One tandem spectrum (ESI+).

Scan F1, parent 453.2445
453.245 / 100 [C22H38NaO8+ (precursor)]
407.240 / 11 [C21H36NaO6+ loss of CH2O2]
225.110 / 7 [C10H18NaO4+]
109.101 / 6 [C8H13+]
281.135 / 5 [C13H22NaO5+ loss of C9H16O3]
229.143 / 5 [C12H21O4+]
227.128 / 4 [C12H19O4+]
125.096 / 4 [C8H13O+]
140.068 / 4
67.055 / 3 [C5H7+]
408.243 / 3
189.112 / 3 [C9H17O4+]
95.085 / 3 [C7H11+]
245.138 / 3 [C12H21O5+]
173.117 / 2 [C9H17O3+]
97.101 / 2 [C7H13+]
81.070 / 2 [C6H9+]
107.086 / 2 [C8H11+]
Annotation: Tentative composition C22H38NaO8+. This ion alone may not settle the call. Eluted at 4.2 min.

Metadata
Organism or sample type: Mus musculus
Instrument: Q Exactive
Run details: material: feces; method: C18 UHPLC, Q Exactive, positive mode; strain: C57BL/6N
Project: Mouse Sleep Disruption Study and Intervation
